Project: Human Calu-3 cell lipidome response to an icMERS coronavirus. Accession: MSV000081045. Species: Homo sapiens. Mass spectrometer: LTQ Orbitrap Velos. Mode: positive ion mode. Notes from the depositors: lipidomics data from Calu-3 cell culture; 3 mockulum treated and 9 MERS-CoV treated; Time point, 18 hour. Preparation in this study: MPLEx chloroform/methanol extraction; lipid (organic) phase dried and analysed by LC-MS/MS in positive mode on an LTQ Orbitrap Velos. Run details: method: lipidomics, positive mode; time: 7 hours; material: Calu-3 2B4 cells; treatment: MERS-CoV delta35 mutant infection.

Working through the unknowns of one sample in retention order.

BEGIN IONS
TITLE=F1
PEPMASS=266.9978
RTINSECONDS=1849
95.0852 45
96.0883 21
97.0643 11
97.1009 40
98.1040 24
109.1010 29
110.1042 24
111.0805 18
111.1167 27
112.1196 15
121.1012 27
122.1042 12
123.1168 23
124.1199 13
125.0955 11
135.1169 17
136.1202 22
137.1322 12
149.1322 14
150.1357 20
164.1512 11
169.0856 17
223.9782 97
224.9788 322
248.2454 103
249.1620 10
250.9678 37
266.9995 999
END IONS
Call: No annotation.

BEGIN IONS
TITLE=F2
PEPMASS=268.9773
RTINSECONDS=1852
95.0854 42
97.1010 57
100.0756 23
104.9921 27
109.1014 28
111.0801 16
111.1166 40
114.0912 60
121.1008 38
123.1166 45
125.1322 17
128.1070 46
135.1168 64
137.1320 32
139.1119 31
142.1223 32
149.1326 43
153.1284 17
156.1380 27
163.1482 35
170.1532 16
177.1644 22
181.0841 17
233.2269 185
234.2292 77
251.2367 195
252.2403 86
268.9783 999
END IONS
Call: No confident match or formula.

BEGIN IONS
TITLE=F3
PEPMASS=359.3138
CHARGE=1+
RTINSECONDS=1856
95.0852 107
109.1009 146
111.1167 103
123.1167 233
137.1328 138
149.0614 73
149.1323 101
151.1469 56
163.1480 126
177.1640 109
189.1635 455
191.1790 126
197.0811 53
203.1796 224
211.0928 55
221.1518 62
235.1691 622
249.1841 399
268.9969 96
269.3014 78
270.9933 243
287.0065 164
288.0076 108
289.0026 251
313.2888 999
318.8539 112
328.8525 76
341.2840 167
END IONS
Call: Tentative composition C21H43O4+. A better scan would help confirm this.

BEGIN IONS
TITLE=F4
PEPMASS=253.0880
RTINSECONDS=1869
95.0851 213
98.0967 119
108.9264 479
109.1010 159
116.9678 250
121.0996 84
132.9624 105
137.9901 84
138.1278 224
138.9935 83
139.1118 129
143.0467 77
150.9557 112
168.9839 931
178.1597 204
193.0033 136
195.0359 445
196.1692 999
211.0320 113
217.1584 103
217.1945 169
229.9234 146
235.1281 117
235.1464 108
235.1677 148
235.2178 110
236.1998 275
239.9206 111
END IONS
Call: Low-mass fragments fit 139.1118 C9H15O+, 109.1010 C8H13+, 95.0851 C7H11+.

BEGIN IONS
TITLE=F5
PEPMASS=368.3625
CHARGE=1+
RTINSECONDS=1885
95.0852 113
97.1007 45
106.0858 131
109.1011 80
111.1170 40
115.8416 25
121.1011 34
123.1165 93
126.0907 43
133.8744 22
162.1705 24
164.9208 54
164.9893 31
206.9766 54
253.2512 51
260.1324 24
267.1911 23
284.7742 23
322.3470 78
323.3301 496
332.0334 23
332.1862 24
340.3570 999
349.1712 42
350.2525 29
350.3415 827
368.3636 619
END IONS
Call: Low-mass fragments fit 123.1165 C9H15+, 109.1011 C8H13+, 106.0858 C4H12NO2+, 95.0852 C7H11+.

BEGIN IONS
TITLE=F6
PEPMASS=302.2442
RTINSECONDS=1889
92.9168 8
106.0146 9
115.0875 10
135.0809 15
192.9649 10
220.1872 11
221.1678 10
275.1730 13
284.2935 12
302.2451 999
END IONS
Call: Composition C18H33NNaO+; not identified further. This ion alone may not settle the call.

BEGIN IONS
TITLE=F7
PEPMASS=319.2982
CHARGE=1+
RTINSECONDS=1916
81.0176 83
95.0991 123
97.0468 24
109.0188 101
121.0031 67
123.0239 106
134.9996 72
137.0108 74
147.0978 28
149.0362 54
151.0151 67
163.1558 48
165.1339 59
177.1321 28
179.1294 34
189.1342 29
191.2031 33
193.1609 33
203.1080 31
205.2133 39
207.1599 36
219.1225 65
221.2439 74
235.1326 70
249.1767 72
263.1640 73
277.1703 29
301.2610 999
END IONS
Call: Composition C22H39O+; not identified further. A better scan would help confirm this. Some main peaks are unassigned, so the spectrum may be mixed.

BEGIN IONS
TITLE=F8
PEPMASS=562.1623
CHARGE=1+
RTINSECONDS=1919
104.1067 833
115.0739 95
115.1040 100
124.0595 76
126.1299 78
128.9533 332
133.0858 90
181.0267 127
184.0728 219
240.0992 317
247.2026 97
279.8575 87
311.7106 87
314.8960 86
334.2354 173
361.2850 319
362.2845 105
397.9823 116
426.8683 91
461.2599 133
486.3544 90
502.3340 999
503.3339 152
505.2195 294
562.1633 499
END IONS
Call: Low-mass fragments fit 133.0858 C6H13O3+, 104.1067 C5H14NO+. Often a marker: 104.1067 (choline); isomers are possible.

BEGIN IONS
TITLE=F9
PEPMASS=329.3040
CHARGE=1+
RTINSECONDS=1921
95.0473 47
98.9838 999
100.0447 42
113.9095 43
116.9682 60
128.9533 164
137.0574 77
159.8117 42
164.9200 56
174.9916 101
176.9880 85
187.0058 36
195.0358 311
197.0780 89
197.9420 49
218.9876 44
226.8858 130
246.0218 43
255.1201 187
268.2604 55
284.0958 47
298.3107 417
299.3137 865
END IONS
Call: Tentative composition C20H41O3+. A better scan would help confirm this.

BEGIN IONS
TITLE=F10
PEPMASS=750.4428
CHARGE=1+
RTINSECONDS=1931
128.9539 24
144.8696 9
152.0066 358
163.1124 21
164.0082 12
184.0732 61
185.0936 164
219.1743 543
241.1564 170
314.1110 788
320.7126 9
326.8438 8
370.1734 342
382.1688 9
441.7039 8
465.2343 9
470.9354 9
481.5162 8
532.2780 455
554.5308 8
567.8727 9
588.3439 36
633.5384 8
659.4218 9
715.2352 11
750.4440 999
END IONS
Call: Likely formula C44H61N3O6 ([M+Na]+, ion C44H61N3NaO6+). (p = 0.85).
Peak assignments: m/z 750.4440 C44H61N3NaO6+ precursor; m/z 532.2780 C29H39N3NaO5+; m/z 370.1734 C18H25N3NaO4+; m/z 314.1110 C14H17N3NaO4+; m/z 241.1564 C15H22NaO+; m/z 219.1743 C15H23O+; m/z 185.0936 C11H14NaO+; m/z 184.0732 C10H11NNaO+; m/z 152.0066 C3H3N3NaO3+
Possible structures for C44H61N3O6 [M+Na]+ (probability): CC(C)(C)c1cc(Cn2c(=O)n(Cc3cc(C(C)(C)C)c(O)c(C(C)(C)C)c3)c(=O)n(Cc3cc(C(C)(C)C)c(O)c(C(C)(C)C)c3)c2=O)ccc1O (0.24); CCCCc1cc(O)ccc1Cn1c(=O)n(Cc2cc(CCCC)c(O)c(CCCC)c2)c(=O)n(Cc2cc(CCCC)c(O)c(CCCC)c2)c1=O (0.03); other (0.73)

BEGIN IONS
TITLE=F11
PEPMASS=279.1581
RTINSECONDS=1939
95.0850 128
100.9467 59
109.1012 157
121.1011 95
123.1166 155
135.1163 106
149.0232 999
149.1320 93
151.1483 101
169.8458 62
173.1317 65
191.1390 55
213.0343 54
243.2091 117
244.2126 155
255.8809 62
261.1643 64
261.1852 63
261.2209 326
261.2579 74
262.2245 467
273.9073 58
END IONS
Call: Likely formula C16H22O4 ([M+H]+, ion C16H23O4+). Class: Benzene and substituted derivatives. A better scan would help confirm this. (p = 0.89).
Peak assignments: m/z 173.1317 C13H17+; m/z 151.1483 C11H19+; m/z 149.1320 C11H17+; m/z 149.0232 C8H5O3+; m/z 135.1163 C10H15+; m/z 123.1166 C9H15+; m/z 121.1011 C9H13+; m/z 109.1012 C8H13+; m/z 95.0850 C7H11+
Possible structures for C16H22O4 [M+H]+ (probability): Dibutyl phthalate, CCCCOC(=O)c1ccccc1C(=O)OCCCC (0.27); Octyl hydrogen phthalate, CCCCCCCCOC(=O)c1ccccc1C(=O)O (0.03); Diisobutyl phthalate, CC(C)COC(=O)c1ccccc1C(=O)OCC(C)C (0.03); other (0.67)

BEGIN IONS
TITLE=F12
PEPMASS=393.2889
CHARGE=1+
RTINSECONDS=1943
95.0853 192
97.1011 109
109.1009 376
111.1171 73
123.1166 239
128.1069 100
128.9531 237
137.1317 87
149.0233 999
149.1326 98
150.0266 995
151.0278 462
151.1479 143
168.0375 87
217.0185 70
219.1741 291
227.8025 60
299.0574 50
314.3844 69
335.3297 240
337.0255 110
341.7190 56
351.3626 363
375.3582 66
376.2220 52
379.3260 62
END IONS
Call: Low-mass fragments fit 151.1479 C11H19+, 149.1326 C11H17+, 137.1317 C10H17+, 128.1069 C7H14NO+, 123.1166 C9H15+, 111.1171 C8H15+, 109.1009 C8H13+, 97.1011 C7H13+, 95.0853 C7H11+.

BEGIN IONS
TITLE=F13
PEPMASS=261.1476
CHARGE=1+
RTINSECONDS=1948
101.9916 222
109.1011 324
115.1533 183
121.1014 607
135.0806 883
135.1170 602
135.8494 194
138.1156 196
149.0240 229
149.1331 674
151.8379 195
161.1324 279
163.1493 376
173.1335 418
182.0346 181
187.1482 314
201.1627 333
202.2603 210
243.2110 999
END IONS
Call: Composition C16H21O3+; not identified further. A better scan would help confirm this. (p = 0.97).
Peak assignments: m/z 187.1482 C14H19+ (loss of C2H2O3); m/z 161.1324 C12H17+; m/z 149.1331 C11H17+; m/z 149.0240 C8H5O3+; m/z 135.1170 C10H15+; m/z 135.0806 C9H11O+; m/z 121.1014 C9H13+; m/z 109.1011 C8H13+

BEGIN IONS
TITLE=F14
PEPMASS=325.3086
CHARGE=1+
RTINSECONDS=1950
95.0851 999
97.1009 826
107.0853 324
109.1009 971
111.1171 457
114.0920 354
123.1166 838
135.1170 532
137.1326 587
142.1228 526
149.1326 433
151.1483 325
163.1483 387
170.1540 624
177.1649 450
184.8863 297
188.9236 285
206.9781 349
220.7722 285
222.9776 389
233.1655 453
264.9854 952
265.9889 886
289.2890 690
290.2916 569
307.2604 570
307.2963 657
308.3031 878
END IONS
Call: Likely formula C21H40O2 ([M+H]+, ion C21H41O2+).

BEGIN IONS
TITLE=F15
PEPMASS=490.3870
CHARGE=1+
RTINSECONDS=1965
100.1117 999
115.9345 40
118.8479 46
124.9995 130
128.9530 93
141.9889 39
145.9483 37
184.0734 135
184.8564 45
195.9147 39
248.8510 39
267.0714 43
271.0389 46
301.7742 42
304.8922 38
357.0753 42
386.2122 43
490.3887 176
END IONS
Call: Tentative composition C30H52NO4+. A better scan would help confirm this. (p = 0.83).
Peak assignments: m/z 490.3887 C30H52NO4+ precursor; m/z 184.0734 C9H12O4+•; m/z 100.1117 C6H14N+

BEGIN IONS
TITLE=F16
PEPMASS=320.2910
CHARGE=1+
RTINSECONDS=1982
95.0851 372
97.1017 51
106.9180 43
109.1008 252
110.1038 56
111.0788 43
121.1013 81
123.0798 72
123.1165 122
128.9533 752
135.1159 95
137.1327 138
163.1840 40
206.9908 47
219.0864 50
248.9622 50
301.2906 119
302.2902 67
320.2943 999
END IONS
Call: Low-mass fragments fit 109.1008 C8H13+, 97.1017 C7H13+, 95.0851 C7H11+.

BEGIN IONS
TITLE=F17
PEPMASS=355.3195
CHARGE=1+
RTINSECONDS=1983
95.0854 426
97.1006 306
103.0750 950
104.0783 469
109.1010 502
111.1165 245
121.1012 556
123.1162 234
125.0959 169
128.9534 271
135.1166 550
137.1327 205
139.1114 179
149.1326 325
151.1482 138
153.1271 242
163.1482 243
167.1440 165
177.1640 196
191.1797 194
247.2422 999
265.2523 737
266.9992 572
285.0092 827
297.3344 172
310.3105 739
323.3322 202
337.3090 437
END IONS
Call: Composition C22H43O3+; not identified further. Class: Fatty Acyls. (p = 0.96).
Peak assignments: m/z 337.3090 C22H41O2+ (loss of H2O); m/z 265.2523 C18H33O+ (loss of C4H10O2); m/z 191.1797 C14H23+; m/z 177.1640 C13H21+; m/z 167.1440 C11H19O+; m/z 163.1482 C12H19+; m/z 153.1271 C10H17O+; m/z 151.1482 C11H19+; m/z 149.1326 C11H17+; m/z 139.1114 C9H15O+; m/z 137.1327 C10H17+; m/z 135.1166 C10H15+; m/z 125.0959 C8H13O+; m/z 123.1162 C9H15+; m/z 121.1012 C9H13+; m/z 111.1165 C8H15+; m/z 109.1010 C8H13+; m/z 103.0750 C5H11O2+; m/z 97.1006 C7H13+; m/z 95.0854 C7H11+

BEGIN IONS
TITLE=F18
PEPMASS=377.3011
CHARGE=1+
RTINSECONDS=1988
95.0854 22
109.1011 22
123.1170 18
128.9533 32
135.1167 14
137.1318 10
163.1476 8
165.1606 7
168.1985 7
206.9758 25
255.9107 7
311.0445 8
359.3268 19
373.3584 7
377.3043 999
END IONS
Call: Tentative composition C20H37N6O+. A better scan would help confirm this.

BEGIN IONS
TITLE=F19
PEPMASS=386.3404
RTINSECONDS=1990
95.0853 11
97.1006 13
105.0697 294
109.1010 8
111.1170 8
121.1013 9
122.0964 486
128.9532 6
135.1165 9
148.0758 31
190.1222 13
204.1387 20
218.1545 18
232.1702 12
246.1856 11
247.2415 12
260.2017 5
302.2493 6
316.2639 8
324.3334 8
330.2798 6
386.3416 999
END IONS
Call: Tentatively the lipid FA 18:1 amide of phenethylamine (C26H43NO, [M+H]+). (p = 0.53).
Peak assignments: m/z 386.3416 C26H44NO+ precursor; m/z 204.1387 C13H18NO+; m/z 148.0758 C9H10NO+; m/z 122.0964 C8H12N+; m/z 105.0697 C8H9+
